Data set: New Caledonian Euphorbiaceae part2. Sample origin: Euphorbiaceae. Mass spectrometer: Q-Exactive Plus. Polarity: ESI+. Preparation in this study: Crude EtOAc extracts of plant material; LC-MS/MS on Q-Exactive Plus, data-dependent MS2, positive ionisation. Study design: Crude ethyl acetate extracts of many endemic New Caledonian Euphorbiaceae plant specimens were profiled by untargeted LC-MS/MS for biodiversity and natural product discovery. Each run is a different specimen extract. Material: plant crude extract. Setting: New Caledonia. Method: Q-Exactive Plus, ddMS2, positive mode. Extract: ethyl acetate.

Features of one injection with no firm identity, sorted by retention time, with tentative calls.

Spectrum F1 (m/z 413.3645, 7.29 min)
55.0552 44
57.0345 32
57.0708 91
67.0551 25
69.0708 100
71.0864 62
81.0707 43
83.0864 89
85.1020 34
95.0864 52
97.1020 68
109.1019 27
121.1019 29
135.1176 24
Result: By mass alone: 109.1019 C8H13+, 97.1020 C7H13+, 95.0864 C7H11+, 85.1020 C6H13+, 83.0864 C6H11+, 81.0707 C6H9+, 71.0864 C5H11+, 69.0708 C5H9+, 67.0551 C5H7+, 57.0708 C4H9+, 57.0345 C3H5O+, 55.0552 C4H7+.

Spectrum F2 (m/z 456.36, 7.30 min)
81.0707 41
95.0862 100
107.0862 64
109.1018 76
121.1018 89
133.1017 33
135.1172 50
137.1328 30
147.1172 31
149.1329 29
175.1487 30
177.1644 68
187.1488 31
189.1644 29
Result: By mass alone: 149.1329 C11H17+, 137.1328 C10H17+, 109.1018 C8H13+, 107.0862 C8H11+, 95.0862 C7H11+, 81.0707 C6H9+.

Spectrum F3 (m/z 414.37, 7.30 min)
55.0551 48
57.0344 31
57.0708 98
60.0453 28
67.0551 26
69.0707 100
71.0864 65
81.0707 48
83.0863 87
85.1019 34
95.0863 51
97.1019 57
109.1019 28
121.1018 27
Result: By mass alone: 109.1019 C8H13+, 97.1019 C7H13+, 95.0863 C7H11+, 85.1019 C6H13+, 83.0863 C6H11+, 81.0707 C6H9+, 71.0864 C5H11+, 69.0707 C5H9+, 67.0551 C5H7+, 60.0453 C2H6NO+, 57.0708 C4H9+, 57.0344 C3H5O+, 55.0551 C4H7+.

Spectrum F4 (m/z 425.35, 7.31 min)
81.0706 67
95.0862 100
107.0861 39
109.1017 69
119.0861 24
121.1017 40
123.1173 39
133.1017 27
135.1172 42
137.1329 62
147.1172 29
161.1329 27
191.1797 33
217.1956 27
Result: By mass alone: 161.1329 C12H17+, 137.1329 C10H17+, 119.0861 C9H11+, 109.1017 C8H13+, 107.0861 C8H11+, 95.0862 C7H11+, 81.0706 C6H9+.

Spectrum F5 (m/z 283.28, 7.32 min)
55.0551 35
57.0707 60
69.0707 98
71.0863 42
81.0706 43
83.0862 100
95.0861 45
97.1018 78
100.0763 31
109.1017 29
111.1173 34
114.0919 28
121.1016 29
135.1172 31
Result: By mass alone: 83.0862 C6H11+, 81.0706 C6H9+, 71.0863 C5H11+, 69.0707 C5H9+, 57.0707 C4H9+, 55.0551 C4H7+.

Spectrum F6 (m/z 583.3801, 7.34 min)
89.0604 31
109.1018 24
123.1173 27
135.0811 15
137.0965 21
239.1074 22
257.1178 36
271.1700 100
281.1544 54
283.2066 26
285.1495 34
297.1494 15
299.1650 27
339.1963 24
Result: By mass alone: 135.0811 C9H11O+, 109.1018 C8H13+, 89.0604 C4H9O2+. Often a marker: 89.0604 (polyethylene glycol unit); isomers are possible.

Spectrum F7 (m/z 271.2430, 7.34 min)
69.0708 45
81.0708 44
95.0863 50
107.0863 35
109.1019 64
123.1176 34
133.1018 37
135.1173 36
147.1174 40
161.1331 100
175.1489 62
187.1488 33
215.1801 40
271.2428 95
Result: By mass alone: 161.1331 C12H17+, 109.1019 C8H13+, 107.0863 C8H11+, 95.0863 C7H11+, 81.0708 C6H9+, 69.0708 C5H9+.

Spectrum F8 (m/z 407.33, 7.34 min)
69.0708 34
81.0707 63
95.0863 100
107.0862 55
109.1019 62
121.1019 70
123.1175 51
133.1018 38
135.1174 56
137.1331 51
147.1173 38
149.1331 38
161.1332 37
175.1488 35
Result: By mass alone: 161.1332 C12H17+, 149.1331 C11H17+, 137.1331 C10H17+, 109.1019 C8H13+, 107.0862 C8H11+, 95.0863 C7H11+, 81.0707 C6H9+, 69.0708 C5H9+.

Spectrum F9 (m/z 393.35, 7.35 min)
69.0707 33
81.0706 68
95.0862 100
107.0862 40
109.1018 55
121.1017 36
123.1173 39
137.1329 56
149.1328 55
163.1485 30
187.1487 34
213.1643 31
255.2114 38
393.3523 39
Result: By mass alone: 163.1485 C12H19+, 149.1328 C11H17+, 137.1329 C10H17+, 109.1018 C8H13+, 107.0862 C8H11+, 95.0862 C7H11+, 81.0706 C6H9+, 69.0707 C5H9+.

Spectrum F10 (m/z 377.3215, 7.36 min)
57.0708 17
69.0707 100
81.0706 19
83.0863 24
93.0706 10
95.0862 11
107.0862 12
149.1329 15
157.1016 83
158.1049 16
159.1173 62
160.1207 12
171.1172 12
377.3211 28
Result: By mass alone: 171.1172 C13H15+, 157.1016 C12H13+, 149.1329 C11H17+, 107.0862 C8H11+, 95.0862 C7H11+, 93.0706 C7H9+, 83.0863 C6H11+, 81.0706 C6H9+, 69.0707 C5H9+, 57.0708 C4H9+.

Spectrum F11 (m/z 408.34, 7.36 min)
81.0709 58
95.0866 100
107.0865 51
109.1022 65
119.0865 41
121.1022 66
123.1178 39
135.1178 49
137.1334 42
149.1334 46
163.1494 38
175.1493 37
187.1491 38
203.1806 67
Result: By mass alone: 163.1494 C12H19+, 149.1334 C11H17+, 137.1334 C10H17+, 119.0865 C9H11+, 109.1022 C8H13+, 107.0865 C8H11+, 95.0866 C7H11+, 81.0709 C6H9+.

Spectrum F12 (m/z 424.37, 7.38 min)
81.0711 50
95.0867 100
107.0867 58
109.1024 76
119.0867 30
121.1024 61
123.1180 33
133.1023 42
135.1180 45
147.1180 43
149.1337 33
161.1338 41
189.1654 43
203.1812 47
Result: By mass alone: 161.1338 C12H17+, 149.1337 C11H17+, 119.0867 C9H11+, 109.1024 C8H13+, 107.0867 C8H11+, 95.0867 C7H11+.

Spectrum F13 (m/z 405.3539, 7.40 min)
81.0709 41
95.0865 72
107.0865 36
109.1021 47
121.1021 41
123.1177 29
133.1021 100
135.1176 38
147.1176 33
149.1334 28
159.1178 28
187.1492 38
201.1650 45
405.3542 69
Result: By mass alone: 149.1334 C11H17+, 109.1021 C8H13+, 107.0865 C8H11+, 95.0865 C7H11+, 81.0709 C6H9+.

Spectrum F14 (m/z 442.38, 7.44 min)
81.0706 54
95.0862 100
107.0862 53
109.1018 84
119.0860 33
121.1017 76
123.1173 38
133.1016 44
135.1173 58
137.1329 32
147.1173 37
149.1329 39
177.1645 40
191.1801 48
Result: By mass alone: 149.1329 C11H17+, 137.1329 C10H17+, 119.0860 C9H11+, 109.1018 C8H13+, 107.0862 C8H11+, 95.0862 C7H11+, 81.0706 C6H9+.

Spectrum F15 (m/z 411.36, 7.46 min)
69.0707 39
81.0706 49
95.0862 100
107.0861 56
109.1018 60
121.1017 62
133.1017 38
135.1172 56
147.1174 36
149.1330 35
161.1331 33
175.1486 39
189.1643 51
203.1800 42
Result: By mass alone: 161.1331 C12H17+, 149.1330 C11H17+, 109.1018 C8H13+, 107.0861 C8H11+, 95.0862 C7H11+, 81.0706 C6H9+, 69.0707 C5H9+. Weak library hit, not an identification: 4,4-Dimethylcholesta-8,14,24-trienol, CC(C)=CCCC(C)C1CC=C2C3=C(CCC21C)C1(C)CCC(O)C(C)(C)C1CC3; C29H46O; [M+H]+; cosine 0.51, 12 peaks.

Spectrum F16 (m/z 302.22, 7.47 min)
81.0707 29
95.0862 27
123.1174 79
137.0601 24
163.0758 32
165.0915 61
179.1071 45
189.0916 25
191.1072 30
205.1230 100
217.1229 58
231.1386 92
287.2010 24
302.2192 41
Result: Ion formula probably C20H29O2+. The selected precursor is its M+1 isotope peak.

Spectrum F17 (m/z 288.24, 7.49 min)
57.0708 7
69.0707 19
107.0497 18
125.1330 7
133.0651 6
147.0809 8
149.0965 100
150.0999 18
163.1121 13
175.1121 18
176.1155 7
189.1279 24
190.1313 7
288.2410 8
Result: [M+H]+ of C20H30O; probably 14-Isopropylpodocarpa-8,11,13-trien-13-ol, CC(C)c1c(O)ccc2c1CCC1C(C)(C)CCCC21C or a near isomer. The selected precursor is its M+1 isotope peak.

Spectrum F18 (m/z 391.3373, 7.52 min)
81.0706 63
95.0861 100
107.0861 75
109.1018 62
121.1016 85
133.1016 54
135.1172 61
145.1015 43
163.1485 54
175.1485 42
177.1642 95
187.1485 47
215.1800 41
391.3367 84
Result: By mass alone: 163.1485 C12H19+, 109.1018 C8H13+, 107.0861 C8H11+, 95.0861 C7H11+, 81.0706 C6H9+.

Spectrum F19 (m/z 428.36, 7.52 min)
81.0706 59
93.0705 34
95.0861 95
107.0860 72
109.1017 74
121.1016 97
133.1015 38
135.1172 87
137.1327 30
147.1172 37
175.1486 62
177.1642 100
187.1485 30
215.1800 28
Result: Ion formula probably C29H47O2+. The selected precursor is its M+1 isotope peak.

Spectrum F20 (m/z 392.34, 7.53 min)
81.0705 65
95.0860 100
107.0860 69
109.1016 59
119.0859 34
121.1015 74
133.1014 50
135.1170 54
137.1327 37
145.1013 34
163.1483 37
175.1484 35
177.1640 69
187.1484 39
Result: By mass alone: 163.1483 C12H19+, 137.1327 C10H17+, 119.0859 C9H11+, 109.1016 C8H13+, 107.0860 C8H11+, 95.0860 C7H11+, 81.0705 C6H9+.

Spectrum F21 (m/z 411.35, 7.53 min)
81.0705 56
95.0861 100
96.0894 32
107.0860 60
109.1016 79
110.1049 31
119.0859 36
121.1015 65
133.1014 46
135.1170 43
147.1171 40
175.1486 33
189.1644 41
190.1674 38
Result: By mass alone: 119.0859 C9H11+, 109.1016 C8H13+, 107.0860 C8H11+, 95.0861 C7H11+, 81.0705 C6H9+.

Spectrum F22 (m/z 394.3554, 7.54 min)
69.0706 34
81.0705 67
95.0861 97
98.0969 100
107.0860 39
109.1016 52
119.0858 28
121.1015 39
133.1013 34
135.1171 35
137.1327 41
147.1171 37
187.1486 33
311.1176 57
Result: Ion formula probably C29H45+. The selected precursor is its M+1 isotope peak.

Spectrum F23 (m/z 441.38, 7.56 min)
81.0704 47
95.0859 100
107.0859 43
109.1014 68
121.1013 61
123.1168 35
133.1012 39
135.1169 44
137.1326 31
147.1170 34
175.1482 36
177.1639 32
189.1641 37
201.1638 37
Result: By mass alone: 137.1326 C10H17+, 109.1014 C8H13+, 107.0859 C8H11+, 95.0859 C7H11+, 81.0704 C6H9+.

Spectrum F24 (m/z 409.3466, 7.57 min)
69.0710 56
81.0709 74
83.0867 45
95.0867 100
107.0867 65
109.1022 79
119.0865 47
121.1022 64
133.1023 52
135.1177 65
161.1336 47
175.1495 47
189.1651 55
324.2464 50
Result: By mass alone: 161.1336 C12H17+, 119.0865 C9H11+, 109.1022 C8H13+, 107.0867 C8H11+, 95.0867 C7H11+, 83.0867 C6H11+, 81.0709 C6H9+, 69.0710 C5H9+.

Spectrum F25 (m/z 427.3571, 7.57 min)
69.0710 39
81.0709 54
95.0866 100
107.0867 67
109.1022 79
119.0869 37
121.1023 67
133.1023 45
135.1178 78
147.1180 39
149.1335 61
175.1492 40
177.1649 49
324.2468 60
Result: By mass alone: 149.1335 C11H17+, 109.1022 C8H13+, 107.0867 C8H11+, 95.0866 C7H11+, 81.0709 C6H9+, 69.0710 C5H9+.

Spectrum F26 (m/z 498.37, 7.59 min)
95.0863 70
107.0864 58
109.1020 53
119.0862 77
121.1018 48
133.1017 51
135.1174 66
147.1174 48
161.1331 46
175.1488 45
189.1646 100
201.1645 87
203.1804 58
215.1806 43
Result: By mass alone: 161.1331 C12H17+, 119.0862 C9H11+, 109.1020 C8H13+, 107.0864 C8H11+, 95.0863 C7H11+.

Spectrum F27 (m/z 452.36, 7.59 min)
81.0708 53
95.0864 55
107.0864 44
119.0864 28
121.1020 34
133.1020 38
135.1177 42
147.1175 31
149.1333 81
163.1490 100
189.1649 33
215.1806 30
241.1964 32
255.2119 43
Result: [M+H-H2O]+ of C31H48O3, probably methyl betulonate, C=C(C)C1CCC2(C(=O)OC)CCC3(C)C(CCC4C5(C)CCC(=O)C(C)(C)C5CCC43C)C12. Class: Prenol lipids. The selected precursor is its M+1 isotope peak.

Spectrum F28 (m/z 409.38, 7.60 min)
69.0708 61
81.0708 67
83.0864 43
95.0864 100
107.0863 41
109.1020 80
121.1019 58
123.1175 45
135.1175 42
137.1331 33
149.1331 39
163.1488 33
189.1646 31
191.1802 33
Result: By mass alone: 163.1488 C12H19+, 149.1331 C11H17+, 137.1331 C10H17+, 109.1020 C8H13+, 107.0863 C8H11+, 95.0864 C7H11+, 83.0864 C6H11+, 81.0708 C6H9+, 69.0708 C5H9+.

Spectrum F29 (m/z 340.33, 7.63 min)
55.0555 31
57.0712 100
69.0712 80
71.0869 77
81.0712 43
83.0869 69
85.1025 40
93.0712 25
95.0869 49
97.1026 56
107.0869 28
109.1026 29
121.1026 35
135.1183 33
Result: Ion formula probably C22H43O2+. The selected precursor is its M+1 isotope peak.
